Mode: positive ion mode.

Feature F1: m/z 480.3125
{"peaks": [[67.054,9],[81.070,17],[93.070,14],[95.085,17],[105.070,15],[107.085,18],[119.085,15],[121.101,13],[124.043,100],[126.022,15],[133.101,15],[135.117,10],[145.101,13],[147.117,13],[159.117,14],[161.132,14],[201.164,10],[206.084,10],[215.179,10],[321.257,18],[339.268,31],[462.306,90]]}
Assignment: Best ion formula, uncertain: C27H46NO4S+. This scan alone may not settle the call. Estimated probability 0.87. Eluted at 378 s.
Annotated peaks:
  339.268 C24H35O+
  321.257 C24H33+
  215.179 C16H23+
  206.084 C8H16NO3S+
  201.164 C15H21+
  161.132 C12H17+
  159.117 C12H15+
  147.117 C11H15+
  145.101 C11H13+
  135.117 C10H15+
  133.101 C10H13+
  126.022 C2H8NO3S+
  124.043 C3H10NO2S+
  121.101 C9H13+
  119.085 C9H11+
  107.085 C8H11+
  105.070 C8H9+
  95.085 C7H11+
  93.070 C7H9+
  81.070 C6H9+
  67.054 C5H7+

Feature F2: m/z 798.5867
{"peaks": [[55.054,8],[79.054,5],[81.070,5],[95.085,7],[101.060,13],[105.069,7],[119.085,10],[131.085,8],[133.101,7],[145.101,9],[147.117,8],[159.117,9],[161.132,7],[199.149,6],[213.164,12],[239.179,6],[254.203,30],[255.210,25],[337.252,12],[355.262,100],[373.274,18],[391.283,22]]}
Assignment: Best ion formula, uncertain: C48H80NO8+. Estimated probability 0.51. Eluted at 379 s.
Annotated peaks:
  391.283 C24H39O4+
  373.274 C24H37O3+
  355.262 C24H35O2+
  337.252 C24H33O+
  255.210 C19H27+
  254.203 C19H26+•
  239.179 C18H23+
  213.164 C16H21+
  161.132 C12H17+
  159.117 C12H15+
  147.117 C11H15+
  145.101 C11H13+
  133.101 C10H13+
  131.085 C10H11+
  119.085 C9H11+
  105.069 C8H9+
  101.060 C5H9O2+
  95.085 C7H11+
  81.070 C6H9+
  79.054 C6H7+
  55.054 C4H7+

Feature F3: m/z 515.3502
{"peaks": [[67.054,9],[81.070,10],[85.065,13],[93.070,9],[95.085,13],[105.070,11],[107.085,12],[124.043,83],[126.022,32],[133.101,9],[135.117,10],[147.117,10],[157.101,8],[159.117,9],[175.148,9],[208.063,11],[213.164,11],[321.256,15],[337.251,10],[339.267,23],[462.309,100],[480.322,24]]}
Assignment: C27H51N2O5S+; most likely C27H47NO5S as [M+NH4]+. No structure assigned. Estimated probability 0.95. Eluted at 379 s.
Annotated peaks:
  339.267 C24H35O+
  213.164 C16H21+
  208.063 C7H14NO4S+
  175.148 C13H19+
  159.117 C12H15+
  157.101 C12H13+
  147.117 C11H15+
  135.117 C10H15+
  133.101 C10H13+
  126.022 C2H8NO3S+
  124.043 C3H10NO2S+
  107.085 C8H11+
  105.070 C8H9+
  95.085 C7H11+
  93.070 C7H9+
  85.065 C5H9O+
  81.070 C6H9+
  67.054 C5H7+
Chance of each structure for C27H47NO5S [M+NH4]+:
  CC(CCC(=O)NCCS(C)(=O)=O)C1CCC2C3C(O)CC4CC(O)CCC4(C)C3CCC12C (47%)
  CC(CCC(=O)NCCS(C)(=O)=O)C1CCC2C3CCC4CC(O)CCC4(C)C3CC(O)C12C (6%)
  other (47%)

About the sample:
Organism: Mus musculus
Acquired on: Q Exactive
Preparation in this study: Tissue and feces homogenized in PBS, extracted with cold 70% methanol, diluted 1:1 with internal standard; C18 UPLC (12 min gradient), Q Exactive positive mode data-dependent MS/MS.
Material: gallbladder
Extract: 70% methanol
Title: BAAT knockout mouse metabolome
Keywords: Mouse, bile acid, BAAT
Repository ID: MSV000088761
